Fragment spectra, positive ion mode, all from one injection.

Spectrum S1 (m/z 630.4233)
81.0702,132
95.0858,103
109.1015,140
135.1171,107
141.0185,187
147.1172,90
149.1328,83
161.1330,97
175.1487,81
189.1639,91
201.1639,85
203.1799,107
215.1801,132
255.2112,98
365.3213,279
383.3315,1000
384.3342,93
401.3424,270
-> Ion C33H60NO10+, likely [M+NH4]+ of C33H56O10; structure open. Retention time: 261 s.

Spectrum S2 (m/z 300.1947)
67.0548,143 <C5H7+>
69.0703,242 <C5H9+>
79.0546,262 <C6H7+>
81.0702,317 <C6H9+>
85.0287,1000 <C4H5O2+>
93.0701,374 <C7H9+>
95.0857,275 <C7H11+>
107.0857,281 <C8H11+>
109.1014,162 <C8H13+>
121.1014,277 <C9H13+>
123.1170,158 <C9H15+>
125.0600,134 <C7H9O2+>
139.1120,159 <C9H15O+>
161.1329,151 <C12H17+>
163.1484,825 <C12H19+>
187.1485,148 <C14H19+>
241.1436,218
283.1725,198
-> Ion formula probably C19H26NO2+. Estimated probability 0.59. Retention time: 262 s.

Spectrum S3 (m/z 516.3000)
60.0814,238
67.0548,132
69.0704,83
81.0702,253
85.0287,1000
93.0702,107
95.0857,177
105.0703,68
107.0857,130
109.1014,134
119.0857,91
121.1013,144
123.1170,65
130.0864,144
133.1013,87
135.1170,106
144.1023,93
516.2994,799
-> Formula candidates: C26H46NO7S+ (100% of fragment height). Top candidate: [M+H]+ of C26H45NO7S. If C26H46NO7S+: main product ions: 144.1023 C7H14NO2+, 135.1170 C10H15+, 133.1013 C10H13+, 130.0864 C6H12NO2+, 123.1170 C9H15+, 121.1013 C9H13+, 119.0857 C9H11+, 109.1014 C8H13+, 107.0857 C8H11+, 105.0703 C8H9+, 95.0857 C7H11+, 93.0702 C7H9+, 85.0287 C4H5O2+, 81.0702 C6H9+, 69.0704 C5H9+, 67.0548 C5H7+, 60.0814 C3H10N+. Retention time: 262 s.

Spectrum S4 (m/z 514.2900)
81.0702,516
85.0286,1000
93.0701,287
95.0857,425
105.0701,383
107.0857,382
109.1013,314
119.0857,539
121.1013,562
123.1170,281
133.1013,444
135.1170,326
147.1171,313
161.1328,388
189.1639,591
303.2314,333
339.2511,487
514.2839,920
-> By mass alone: 161.1328 C12H17+, 147.1171 C11H15+, 135.1170 C10H15+, 133.1013 C10H13+, 123.1170 C9H15+, 121.1013 C9H13+, 119.0857 C9H11+, 109.1013 C8H13+, 107.0857 C8H11+, 105.0701 C8H9+, 95.0857 C7H11+, 93.0701 C7H9+, 85.0286 C4H5O2+, 81.0702 C6H9+. Retention time: 263 s.

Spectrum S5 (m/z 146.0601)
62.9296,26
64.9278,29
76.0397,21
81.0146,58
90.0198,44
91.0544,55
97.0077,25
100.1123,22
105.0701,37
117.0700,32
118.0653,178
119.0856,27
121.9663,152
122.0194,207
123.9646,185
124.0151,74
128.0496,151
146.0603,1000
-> Ion formula probably C9H8NO+. Retention time: 264 s.

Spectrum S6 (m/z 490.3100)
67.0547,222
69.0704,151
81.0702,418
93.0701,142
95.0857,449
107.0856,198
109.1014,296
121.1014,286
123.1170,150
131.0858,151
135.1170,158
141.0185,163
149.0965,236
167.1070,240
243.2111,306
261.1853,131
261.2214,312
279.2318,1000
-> By mass alone: 149.0965 C10H13O+, 135.1170 C10H15+, 131.0858 C10H11+, 123.1170 C9H15+, 121.1014 C9H13+, 109.1014 C8H13+, 107.0856 C8H11+, 95.0857 C7H11+, 93.0701 C7H9+, 81.0702 C6H9+, 69.0704 C5H9+, 67.0547 C5H7+. Retention time: 264 s.

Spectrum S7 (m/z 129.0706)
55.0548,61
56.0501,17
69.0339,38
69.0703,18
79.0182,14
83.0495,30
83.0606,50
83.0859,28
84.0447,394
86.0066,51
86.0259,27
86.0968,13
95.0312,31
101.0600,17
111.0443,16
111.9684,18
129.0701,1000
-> Ion formula probably C10H9+. Retention time: 265 s.

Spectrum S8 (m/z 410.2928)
60.0813,183 <C3H10N+>
67.0547,237 <C5H7+>
71.0859,66 <C5H11+>
81.0702,130 <C6H9+>
85.0287,161 <C4H5O2+>
91.0544,99 <C7H7+>
93.0702,91 <C7H9+>
95.0857,130 <C7H11+>
99.0806,100 <C6H11O+>
107.0857,101 <C8H11+>
109.1014,253 <C8H13+>
119.0858,195 <C9H11+>
121.1015,70 <C9H13+>
133.1013,179 <C10H13+>
144.1023,70 <C7H14NO2+>
147.1169,78 <C11H15+>
189.1641,281 <C14H21+>
410.2911,1000 <C23H40NO5+ precursor>
-> Ion C23H40NO5+, likely [M+H]+ of C23H39NO5; structure open. Estimated probability 0.82. Retention time: 266 s.

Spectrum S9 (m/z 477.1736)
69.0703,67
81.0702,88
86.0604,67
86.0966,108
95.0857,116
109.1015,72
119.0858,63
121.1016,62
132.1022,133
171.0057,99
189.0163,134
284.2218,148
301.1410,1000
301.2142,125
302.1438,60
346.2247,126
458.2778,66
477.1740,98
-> Mass differences fit C6H8O6 to 301.1410. By mass alone: 132.1022 C6H14NO2+, 121.1016 C9H13+, 119.0858 C9H11+, 109.1015 C8H13+, 95.0857 C7H11+, 86.0966 C5H12N+, 86.0604 C4H8NO+, 81.0702 C6H9+, 69.0703 C5H9+. Retention time: 266 s.

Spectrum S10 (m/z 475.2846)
81.0701,114 <C6H9+>
86.0603,297 <C4H8NO+>
95.0857,180 <C7H11+>
109.1014,74 <C8H13+>
115.0868,220 <C5H11N2O+>
137.1327,69 <C10H17+>
145.0321,67 <C6H9O2S+>
161.1329,105 <C12H17+>
169.1046,134 <C10H17S+>
179.1433,151 <C12H19O+>
211.1155,78 <C12H19OS+>
229.1260,176 <C12H21O2S+>
250.1804,315 <C15H24NO2+>
257.1572,221 <C14H25O2S+>
327.2105,84 <C17H31N2O2S+>
345.2212,1000 <C17H33N2O3S+>
346.2238,81
457.2733,393 <C23H41N2O5S+ (H2O lost)>
-> Ion C23H43N2O6S+, likely [M+H]+ of C23H42N2O6S; structure open. Estimated probability 0.84. Retention time: 268 s.

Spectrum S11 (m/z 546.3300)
60.0813,134 <C3H10N+>
85.0286,1000 <C4H5O2+>
121.1009,35
135.1173,31
162.1126,86 <C7H16NO3+>
191.1795,48 <C14H23+>
209.1907,39
311.2215,86 <C18H31O4+>
370.2958,922 <C21H40NO4+>
371.2989,75
546.3279,181 <C27H48NO10+ precursor>
-> Ion formula probably C27H48NO10+. Estimated probability 0.51. Retention time: 268 s.

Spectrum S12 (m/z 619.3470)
148.0735,195 <C7H11NNaO+>
202.0840,790 <C10H13NNaO2+>
203.0877,42
315.1676,1000
316.1716,73
327.1679,217
619.3470,67 <C33H48N4NaO6+ precursor>
-> Likely Stercobilinogen, CCC1C(=O)NC(Cc2[nH]c(Cc3[nH]c(CC4NC(=O)C(C)C4CC)c(C)c3CCC(=O)O)c(CCC(=O)O)c2C)C1C (C33H48N4O6, [M+Na]+). Estimated probability 0.77. Retention time: 271 s.
Candidates for C33H48N4O6 [M+Na]+, with the chance of each: 0.77 Stercobilinogen, CCC1C(=O)NC(Cc2[nH]c(Cc3[nH]c(CC4NC(=O)C(C)C4CC)c(C)c3CCC(=O)O)c(CCC(=O)O)c2C)C1C; 0.23 something else

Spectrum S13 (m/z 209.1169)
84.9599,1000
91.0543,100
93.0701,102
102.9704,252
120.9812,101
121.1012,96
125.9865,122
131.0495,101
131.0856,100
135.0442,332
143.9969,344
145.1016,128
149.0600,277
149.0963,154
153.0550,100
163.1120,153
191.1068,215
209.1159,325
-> Ion formula probably C12H17O3+. This scan alone may not settle the call. Retention time: 272 s.

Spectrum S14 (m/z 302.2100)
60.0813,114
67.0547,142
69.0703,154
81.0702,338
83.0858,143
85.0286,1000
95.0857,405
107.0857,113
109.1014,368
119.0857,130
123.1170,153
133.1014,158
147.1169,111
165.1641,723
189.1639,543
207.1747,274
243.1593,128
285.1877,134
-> By mass alone: 165.1641 C12H21+, 147.1169 C11H15+, 133.1014 C10H13+, 123.1170 C9H15+, 119.0857 C9H11+, 109.1014 C8H13+, 107.0857 C8H11+, 95.0857 C7H11+, 85.0286 C4H5O2+, 83.0858 C6H11+, 81.0702 C6H9+, 69.0703 C5H9+, 67.0547 C5H7+, 60.0813 C3H10N+. Commonly read as 85.0286 (the acylcarnitine marker), though other structures fit. Retention time: 272 s.

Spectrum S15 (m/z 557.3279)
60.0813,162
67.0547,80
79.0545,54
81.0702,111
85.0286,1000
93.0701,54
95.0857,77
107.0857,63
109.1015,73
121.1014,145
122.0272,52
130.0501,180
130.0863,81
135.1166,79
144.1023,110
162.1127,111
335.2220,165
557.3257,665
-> By mass alone: 162.1127 C7H16NO3+, 144.1023 C7H14NO2+, 135.1166 C10H15+, 130.0501 C5H8NO3+, 121.1014 C9H13+, 109.1015 C8H13+, 107.0857 C8H11+, 95.0857 C7H11+, 93.0701 C7H9+, 85.0286 C4H5O2+, 81.0702 C6H9+, 79.0545 C6H7+, 67.0547 C5H7+, 60.0813 C3H10N+. Commonly read as 85.0286 (the acylcarnitine marker), though other structures fit. Retention time: 273 s.

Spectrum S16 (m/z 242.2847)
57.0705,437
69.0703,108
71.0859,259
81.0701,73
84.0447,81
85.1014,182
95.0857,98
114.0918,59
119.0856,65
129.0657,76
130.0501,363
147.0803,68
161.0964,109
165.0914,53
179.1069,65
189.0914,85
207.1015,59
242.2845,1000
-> Ion formula C16H36N+; adduct and structure open. Retention time: 273 s.

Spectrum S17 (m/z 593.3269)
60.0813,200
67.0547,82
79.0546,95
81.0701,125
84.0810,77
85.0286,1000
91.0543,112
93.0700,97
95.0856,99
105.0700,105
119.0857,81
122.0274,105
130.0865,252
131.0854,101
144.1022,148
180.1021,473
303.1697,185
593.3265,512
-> Formula candidates: C27H49N2O12+ (96% of fragment height). By mass alone: 144.1022 C7H14NO2+, 131.0854 C10H11+, 130.0865 C6H12NO2+, 119.0857 C9H11+, 105.0700 C8H9+, 95.0856 C7H11+, 93.0700 C7H9+, 91.0543 C7H7+, 85.0286 C4H5O2+, 84.0810 C5H10N+, 81.0701 C6H9+, 79.0546 C6H7+, 67.0547 C5H7+, 60.0813 C3H10N+. Commonly read as 85.0286 (the acylcarnitine marker), though other structures fit. Retention time: 273 s.

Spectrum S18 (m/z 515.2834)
81.0704,41 <C6H9+>
95.0857,35
107.0856,31
109.1013,34
165.0914,141 <C10H13O2+>
303.1945,33
339.2513,1000 <C18H36NaO4+>
340.2533,66
515.2848,107 <C24H44NaO10+ precursor>
-> Ion C24H44NaO10+, likely [M+Na]+ of C24H44O10; structure open. This ion alone may not settle the call. Estimated probability 0.76. Retention time: 274 s.

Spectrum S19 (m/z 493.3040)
57.0705,414 <C4H9+>
69.0703,526 <C5H9+>
71.0859,416 <C5H11+>
81.0702,637 <C6H9+>
83.0858,663 <C6H11+>
95.0857,613 <C7H11+>
97.1014,721 <C7H13+>
109.1014,400 <C8H13+>
111.1171,437 <C8H15+>
123.1169,304 <C9H15+>
133.1012,296 <C10H13+>
141.0184,811 <C6H5O4+>
161.1331,295 <C12H17+>
245.2271,708 <C18H29+>
263.2371,1000 <C18H31O+>
264.2410,321
281.2476,632 <C18H33O2+>
299.2570,584 <C18H35O3+>
-> Ion C24H45O10+, likely [M+H]+ of C24H44O10; structure open. Estimated probability 0.81. Retention time: 275 s.

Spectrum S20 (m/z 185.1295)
84.9600,72
98.0602,57 <C5H8NO+ (C4H9NO lost)>
100.0759,64 <C5H10NO+ (C4H7NO lost)>
125.1075,251 <C7H13N2+ (C2H4O2 lost)>
126.0915,1000 <C7H12NO+ (C2H5NO lost)>
139.0027,33
143.1182,137 <C7H15N2O+ (C2H2O lost)>
185.1289,200 <C9H17N2O2+ precursor>
-> Ion C9H17N2O2+, likely [M+H]+ of C9H16N2O2; structure open. Estimated probability 0.87. Retention time: 276 s.
Candidates for C9H16N2O2 [M+H]+, with the chance of each: 0.43 N-[3-(2-oxopyrrolidin-1-yl)propyl]acetamide, CC(=O)NCCCN1CCCC1=O; 0.57 something else

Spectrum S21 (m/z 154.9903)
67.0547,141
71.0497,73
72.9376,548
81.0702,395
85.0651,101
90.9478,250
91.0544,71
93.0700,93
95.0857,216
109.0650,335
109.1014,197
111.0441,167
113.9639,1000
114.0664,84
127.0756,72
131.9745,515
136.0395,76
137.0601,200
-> Probably not a sample metabolite as such: iron adduct ion, FeC4H7N2O+. Estimated probability 0.93. Retention time: 279 s.

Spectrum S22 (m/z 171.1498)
55.0184,402 <C3H3O+>
55.0548,294 <C4H7+>
69.0703,347 <C5H9+>
72.0448,287 <C3H6NO+ (C6H13N lost)>
79.0545,143 <C6H7+ (C3H12N2O lost)>
83.0858,245 <C6H11+ (C3H8N2O lost)>
84.0447,251 <C4H6NO+ (C5H13N lost)>
88.9528,193
89.0712,409 <C3H9N2O+ (C6H10 lost)>
97.0650,1000 <C6H9O+ (C3H10N2 lost)>
97.1014,224 <C7H13+ (C2H6N2O lost)>
100.0760,175 <C5H10NO+ (C4H9N lost)>
105.0337,611
107.0856,159 <C8H11+ (CH8N2O lost)>
130.0502,271
150.0077,305
168.0182,127
171.1495,572 <C9H19N2O+ precursor>
-> Ion C9H19N2O+, likely [M+H]+ of C9H18N2O; structure open. This scan alone may not settle the call. Estimated probability 0.81. Retention time: 280 s.

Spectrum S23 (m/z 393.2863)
60.0814,102 <C3H10N+>
67.0547,41 <C5H7+>
79.0546,33
81.0702,49 <C6H9+>
85.0287,406 <C4H5O2+>
93.0701,46 <C7H9+>
95.0857,35
107.0857,31
119.0857,32
133.1013,32
293.1850,34
302.1862,51
376.2603,1000 <C21H34N3O3+ (NH3 lost)>
377.2633,121
393.2833,102 <C21H37N4O3+ precursor>
-> [M+NH4]+ of C21H33N3O3; best candidate, uncertain: CC(C)(C)C(=O)Nc1cc(NC(=O)C(C)(C)C)cc(NC(=O)C(C)(C)C)c1. Likely class: Benzene and substituted derivatives. Estimated probability 0.54. Retention time: 281 s.
Candidates for C21H33N3O3 [M+NH4]+, with the chance of each: 0.54 CC(C)(C)C(=O)Nc1cc(NC(=O)C(C)(C)C)cc(NC(=O)C(C)(C)C)c1; 0.46 something else

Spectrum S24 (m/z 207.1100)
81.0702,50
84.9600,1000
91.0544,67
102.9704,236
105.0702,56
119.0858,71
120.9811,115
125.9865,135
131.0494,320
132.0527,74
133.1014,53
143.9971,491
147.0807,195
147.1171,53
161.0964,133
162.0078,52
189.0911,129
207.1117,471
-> Ion formula probably C9H16N2NaO2+. This ion alone may not settle the call. Much of the strong signal is not assigned to this ion. Retention time: 286 s.

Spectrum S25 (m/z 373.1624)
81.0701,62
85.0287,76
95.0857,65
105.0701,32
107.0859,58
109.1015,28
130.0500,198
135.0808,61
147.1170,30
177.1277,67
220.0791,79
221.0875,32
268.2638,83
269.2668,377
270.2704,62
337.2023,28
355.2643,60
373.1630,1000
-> Ion formula probably C19H26NaO6+. The call may need more than this one scan. Retention time: 288 s.

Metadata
Sample origin: Homo sapiens
MS platform: Q Exactive
Method: C18 positive ESI, Q Exactive
Material: urine
Clinical group: healthy
Extract: methanol
Project: Amerindians UrbanizationGradient
MassIVE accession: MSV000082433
